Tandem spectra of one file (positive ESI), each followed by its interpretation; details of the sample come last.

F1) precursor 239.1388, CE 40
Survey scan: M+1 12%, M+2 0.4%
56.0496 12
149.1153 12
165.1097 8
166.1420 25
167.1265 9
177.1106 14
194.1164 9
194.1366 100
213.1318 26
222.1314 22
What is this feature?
Tentative composition C12H19N2O3+. This ion alone may not settle the call. Much of the strong signal is not assigned to this ion. Observed at 22.1 min.

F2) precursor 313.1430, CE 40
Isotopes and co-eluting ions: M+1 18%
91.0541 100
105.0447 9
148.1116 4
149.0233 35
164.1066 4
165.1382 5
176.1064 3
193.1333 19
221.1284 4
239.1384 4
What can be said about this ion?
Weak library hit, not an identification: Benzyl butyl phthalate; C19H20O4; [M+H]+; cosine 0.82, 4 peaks. Low-mass fragments fit 165.1382 C10H17N2+, 105.0447 C6H5N2+, 91.0541 C7H7+. Often a marker: 91.0541 (benzyl or tropylium); isomers are possible. Observed at 22.3 min.

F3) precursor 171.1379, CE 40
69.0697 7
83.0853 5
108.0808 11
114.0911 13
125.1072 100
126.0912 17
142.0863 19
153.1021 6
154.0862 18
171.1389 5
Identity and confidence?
Tentative composition C10H19O2+. The spectrum may be mixed. Observed at 22.2 min.

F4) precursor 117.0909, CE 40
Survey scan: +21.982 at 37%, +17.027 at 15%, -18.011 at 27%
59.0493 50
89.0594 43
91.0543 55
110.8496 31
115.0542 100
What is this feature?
The ion is C6H13O2+. Observed at 22.2 min.

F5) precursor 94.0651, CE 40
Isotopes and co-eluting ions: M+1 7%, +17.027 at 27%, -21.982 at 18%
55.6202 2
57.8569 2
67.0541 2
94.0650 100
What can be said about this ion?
Tentative composition C6H8N+. This ion alone may not settle the call. Observed at 22.1 min.

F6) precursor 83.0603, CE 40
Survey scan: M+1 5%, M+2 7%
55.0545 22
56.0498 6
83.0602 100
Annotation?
Likely formula C4H6N2 ([M+H]+, ion C4H7N2+). Observed at 22.2 min.

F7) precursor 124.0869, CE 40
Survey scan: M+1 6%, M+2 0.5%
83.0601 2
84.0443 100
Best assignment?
Tentative composition C6H10N3+. Much of the strong signal is not assigned to this ion. Observed at 22.0 min.

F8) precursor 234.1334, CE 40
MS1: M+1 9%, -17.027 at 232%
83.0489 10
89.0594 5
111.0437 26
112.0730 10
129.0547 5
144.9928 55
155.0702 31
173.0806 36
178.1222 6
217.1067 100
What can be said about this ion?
[M+NH4]+ of C10H16O5; probably Lactone G (AA-DEG), O=C1CCCCC(=O)OCCOCCO1 or a near isomer. Observed at 22.2 min.
Peak assignments: 217.1067 C10H17O5+ (NH3 lost); 173.0806 C8H13O4+ (C2H7NO lost); 155.0702 C8H11O3+ (C2H9NO2 lost); 129.0547 C6H9O3+; 111.0437 C6H7O2+; 89.0594 C4H9O2+; 83.0489 C5H7O+
Structure candidates for C10H16O5 [M+NH4]+, most likely first: Lactone G (AA-DEG), O=C1CCCCC(=O)OCCOCCO1 (0.43); other (0.57)

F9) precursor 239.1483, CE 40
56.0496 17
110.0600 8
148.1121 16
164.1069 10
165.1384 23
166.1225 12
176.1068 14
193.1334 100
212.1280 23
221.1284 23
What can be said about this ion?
Low-mass fragments fit 166.1225 C10H16NO+, 165.1384 C10H17N2+, 164.1069 C10H14NO+, 110.0600 C6H8NO+, 56.0496 C3H6N+. The spectrum may be mixed. Observed at 22.3 min.

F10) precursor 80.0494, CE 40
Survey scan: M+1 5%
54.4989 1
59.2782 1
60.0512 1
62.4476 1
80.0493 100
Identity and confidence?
The ion is C5H6N+. This scan alone may not settle the call. Observed at 22.3 min.

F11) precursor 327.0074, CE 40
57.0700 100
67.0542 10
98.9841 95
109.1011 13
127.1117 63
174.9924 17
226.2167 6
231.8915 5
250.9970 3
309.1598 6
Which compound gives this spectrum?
Tentative composition C9H19Cl3O4P+. The spectrum may be mixed. Observed at 22.1 min.
Peak assignments: 127.1117 C8H15O+; 109.1011 C8H13+; 67.0542 C5H7+; 57.0700 C4H9+

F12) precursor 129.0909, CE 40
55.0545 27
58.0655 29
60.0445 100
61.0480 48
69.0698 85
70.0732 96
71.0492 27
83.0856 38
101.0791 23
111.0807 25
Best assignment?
Likely formula C7H12O2 ([M+H]+, ion C7H13O2+). The spectrum may be mixed. Observed at 22.0 min.

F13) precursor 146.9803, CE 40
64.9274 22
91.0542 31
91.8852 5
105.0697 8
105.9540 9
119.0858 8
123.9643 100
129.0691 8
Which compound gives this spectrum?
No confident match or formula. Observed at 22.1 min.

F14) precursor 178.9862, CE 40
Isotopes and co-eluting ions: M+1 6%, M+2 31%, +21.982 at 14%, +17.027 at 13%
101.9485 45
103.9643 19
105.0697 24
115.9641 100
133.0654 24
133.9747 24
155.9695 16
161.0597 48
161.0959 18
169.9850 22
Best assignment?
Likely inorganic or metal-containing ion. Observed at 22.1 min.

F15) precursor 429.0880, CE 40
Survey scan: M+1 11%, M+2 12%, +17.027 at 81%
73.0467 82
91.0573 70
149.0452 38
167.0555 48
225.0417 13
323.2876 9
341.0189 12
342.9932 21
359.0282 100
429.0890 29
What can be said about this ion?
Likely siloxane background ion. Observed at 22.0 min.

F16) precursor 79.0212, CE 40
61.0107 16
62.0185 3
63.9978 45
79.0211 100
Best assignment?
Tentatively Dimethyl sulfoxide, C[S+](C)[O-] (C2H6OS, [M+H]+). Observed at 22.1 min.
Peak assignments: 79.0211 C2H7OS+ (precursor); 61.0107 C2H5S+ (H2O lost)
Structure candidates for C2H6OS [M+H]+, most likely first: Dimethyl sulfoxide, C[S+](C)[O-] (0.65); other (0.35)

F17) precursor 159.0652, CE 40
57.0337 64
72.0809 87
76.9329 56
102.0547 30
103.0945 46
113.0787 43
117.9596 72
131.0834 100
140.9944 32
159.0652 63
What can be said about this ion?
Tentative composition C7H11O4+. May be an in-source fragment. The spectrum may be mixed. Observed at 22.3 min.

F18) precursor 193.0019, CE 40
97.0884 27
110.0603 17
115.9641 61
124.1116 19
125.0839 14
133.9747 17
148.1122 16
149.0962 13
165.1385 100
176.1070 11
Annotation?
No confident match or formula. The spectrum may be mixed. Observed at 22.2 min.

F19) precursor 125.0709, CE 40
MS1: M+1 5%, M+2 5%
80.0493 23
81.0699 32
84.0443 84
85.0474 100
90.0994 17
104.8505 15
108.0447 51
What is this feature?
The ion is C6H9N2O+. Observed at 22.3 min.

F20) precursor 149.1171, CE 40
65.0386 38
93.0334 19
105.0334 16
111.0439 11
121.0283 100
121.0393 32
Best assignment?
Tentative composition C7H17O3+. The spectrum may be mixed. Observed at 22.1 min.

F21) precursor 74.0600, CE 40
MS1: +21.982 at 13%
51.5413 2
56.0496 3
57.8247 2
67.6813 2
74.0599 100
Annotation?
The ion is C3H8NO+. This scan alone may not settle the call. Observed at 22.1 min.

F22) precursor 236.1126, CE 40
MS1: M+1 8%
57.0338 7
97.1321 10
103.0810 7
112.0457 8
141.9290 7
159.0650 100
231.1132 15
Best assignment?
Tentatively triacetin, CC(=O)OCC(COC(C)=O)OC(C)=O (C9H14O6, [M+NH4]+). Observed at 22.2 min.
Peak assignments: 159.0650 C7H11O4+ (C2H7NO2 lost); 57.0338 C3H5O+
Structure candidates for C9H14O6 [M+NH4]+, most likely first: triacetin, CC(=O)OCC(COC(C)=O)OC(C)=O (0.62); other (0.38)

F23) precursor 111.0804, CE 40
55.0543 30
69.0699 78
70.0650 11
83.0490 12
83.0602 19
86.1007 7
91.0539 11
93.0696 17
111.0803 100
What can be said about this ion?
Losses from the precursor: C2H2O to 69.0699. Low-mass fragments fit 93.0696 C7H9+, 83.0602 C4H7N2+, 83.0490 C5H7O+, 70.0650 C4H8N+, 69.0699 C5H9+, 55.0543 C4H7+. The spectrum may be mixed. Observed at 22.1 min.

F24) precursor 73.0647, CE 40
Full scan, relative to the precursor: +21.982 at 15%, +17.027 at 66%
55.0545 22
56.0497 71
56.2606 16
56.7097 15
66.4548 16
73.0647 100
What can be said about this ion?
Likely formula C4H8O ([M+H]+, ion C4H9O+). Observed at 22.2 min.

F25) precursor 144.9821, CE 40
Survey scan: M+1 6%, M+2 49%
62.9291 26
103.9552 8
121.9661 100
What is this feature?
Likely inorganic or metal-containing ion. Observed at 22.3 min.

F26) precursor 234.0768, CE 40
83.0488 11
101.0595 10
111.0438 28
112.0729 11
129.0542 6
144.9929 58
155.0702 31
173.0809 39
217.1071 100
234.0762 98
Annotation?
Tentative composition C7H17NNaO4S+. The spectrum may be mixed. Observed at 22.2 min.

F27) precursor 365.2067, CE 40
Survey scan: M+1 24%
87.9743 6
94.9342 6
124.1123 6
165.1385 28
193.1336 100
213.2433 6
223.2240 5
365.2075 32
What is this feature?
Candidate ion formulas, none certain: C19H29N2O5+, score 0.79. If right, neutral C19H28N2O5, [M+H]+. Assuming C19H29N2O5+: main product ions: 193.1336 C11H17N2O+, 165.1385 C10H17N2+, 124.1123 C8H14N+. Observed at 22.3 min.

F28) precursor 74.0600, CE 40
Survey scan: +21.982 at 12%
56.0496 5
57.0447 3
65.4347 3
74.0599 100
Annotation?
Likely formula C3H7NO ([M+H]+, ion C3H8NO+). Observed at 22.3 min.

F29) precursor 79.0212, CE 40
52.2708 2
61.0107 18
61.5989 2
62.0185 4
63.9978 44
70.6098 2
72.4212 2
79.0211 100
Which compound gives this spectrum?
Tentatively Dimethyl sulfoxide, C[S+](C)[O-] (C2H6OS, [M+H]+). Observed at 22.3 min.
Peak assignments: 79.0211 C2H7OS+ (precursor); 61.0107 C2H5S+ (H2O lost)
Structure candidates for C2H6OS [M+H]+, most likely first: Dimethyl sulfoxide, C[S+](C)[O-] (0.65); other (0.35)

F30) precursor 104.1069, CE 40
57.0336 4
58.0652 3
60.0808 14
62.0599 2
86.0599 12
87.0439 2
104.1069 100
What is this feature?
Tentatively Choline, C[N+](C)(C)CCO (C5H14NO, [M]+). The spectrum may be mixed. Observed at 22.3 min.
Peak assignments: 104.1069 C5H14NO+ (precursor); 62.0599 C2H8NO+ (C3H6 lost); 60.0808 C3H10N+ (C2H4O lost); 58.0652 C3H8N+ (C2H6O lost); 57.0336 C3H5O+ (C2H9N lost)
Structure candidates for C5H14NO [M]+, most likely first: Choline, C[N+](C)(C)CCO (0.64); other (0.36)

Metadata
Acquired on: Thermo Q Exactive HF-X Orbitrap
Study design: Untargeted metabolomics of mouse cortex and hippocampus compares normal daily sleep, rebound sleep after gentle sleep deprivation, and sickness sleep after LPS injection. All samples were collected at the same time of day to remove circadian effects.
Run type: pooled QC
Method: data-dependent MS/MS, positive mode
This injection: material: Brain; chromatography: HILIC; SeQuant ZIC- pHILIC (150 x 2.1mm,5um)
Data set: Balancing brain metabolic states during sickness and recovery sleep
